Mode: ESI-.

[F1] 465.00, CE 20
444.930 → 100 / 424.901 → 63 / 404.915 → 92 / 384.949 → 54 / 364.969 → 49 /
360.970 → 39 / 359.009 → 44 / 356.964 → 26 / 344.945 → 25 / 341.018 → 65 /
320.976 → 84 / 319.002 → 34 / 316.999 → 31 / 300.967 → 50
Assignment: Reads as inorganic or metal-containing ion. (p = 0.65). It comes off at 903 s.

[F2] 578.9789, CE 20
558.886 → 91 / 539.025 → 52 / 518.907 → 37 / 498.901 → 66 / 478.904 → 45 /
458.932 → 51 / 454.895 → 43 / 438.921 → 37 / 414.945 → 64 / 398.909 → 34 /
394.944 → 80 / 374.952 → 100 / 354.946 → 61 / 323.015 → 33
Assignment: Reads as inorganic or metal-containing ion. (p = 0.65). It comes off at 908 s.

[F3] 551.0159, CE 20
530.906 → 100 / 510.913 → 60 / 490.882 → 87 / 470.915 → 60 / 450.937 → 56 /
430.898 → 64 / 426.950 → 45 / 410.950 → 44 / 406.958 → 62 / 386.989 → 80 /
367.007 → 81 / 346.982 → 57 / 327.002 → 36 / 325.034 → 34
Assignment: Reads as inorganic or metal-containing ion. (p = 0.65). It comes off at 911 s.

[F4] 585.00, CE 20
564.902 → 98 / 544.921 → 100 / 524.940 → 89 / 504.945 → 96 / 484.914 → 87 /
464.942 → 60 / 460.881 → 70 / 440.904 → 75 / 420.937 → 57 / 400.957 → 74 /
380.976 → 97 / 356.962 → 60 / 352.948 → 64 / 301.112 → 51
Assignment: Reads as inorganic or metal-containing ion. (p = 0.65). It comes off at 917 s.

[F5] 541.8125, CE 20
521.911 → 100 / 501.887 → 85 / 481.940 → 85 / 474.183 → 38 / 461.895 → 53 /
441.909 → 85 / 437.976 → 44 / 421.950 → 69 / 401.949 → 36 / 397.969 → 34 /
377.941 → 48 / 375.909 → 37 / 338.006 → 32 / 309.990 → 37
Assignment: Reads as inorganic or metal-containing ion. (p = 0.65). It comes off at 922 s.

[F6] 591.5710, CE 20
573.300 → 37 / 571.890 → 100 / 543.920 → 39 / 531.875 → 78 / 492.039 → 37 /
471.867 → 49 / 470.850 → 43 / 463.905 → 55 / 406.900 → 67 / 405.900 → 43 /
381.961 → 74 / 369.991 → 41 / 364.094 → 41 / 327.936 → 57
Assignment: Reads as inorganic or metal-containing ion. (p = 0.65). It comes off at 925 s.

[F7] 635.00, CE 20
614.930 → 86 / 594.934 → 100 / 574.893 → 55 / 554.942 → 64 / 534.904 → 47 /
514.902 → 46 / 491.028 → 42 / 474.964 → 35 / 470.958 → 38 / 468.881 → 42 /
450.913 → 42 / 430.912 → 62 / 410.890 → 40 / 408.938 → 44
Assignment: Reads as inorganic or metal-containing ion. (p = 0.65). It comes off at 926 s.

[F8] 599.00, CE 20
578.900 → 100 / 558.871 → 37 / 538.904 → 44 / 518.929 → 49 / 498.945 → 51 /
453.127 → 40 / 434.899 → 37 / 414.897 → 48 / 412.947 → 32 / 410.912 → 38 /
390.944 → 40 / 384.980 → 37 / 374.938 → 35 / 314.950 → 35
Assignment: Reads as inorganic or metal-containing ion. (p = 0.65). It comes off at 927 s.

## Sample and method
Organism or sample type: Mus musculus
Instrument: ABI Sciex 5500 QTrap
Material: embryonic eye lens
Method: precursor scan 283, negative mode, C18
Time: embryonic day 18.5
Genotype: wild type
Run details: sample source: Eye lens tissue; chromatography: Reversed phase; Thermo Accucore C18 (100 x 4.6mm, 2um)
Study: Deficiency in glutathione peroxidase 4 (GPX4) results in abnormal lens development and newborn cataract
Repository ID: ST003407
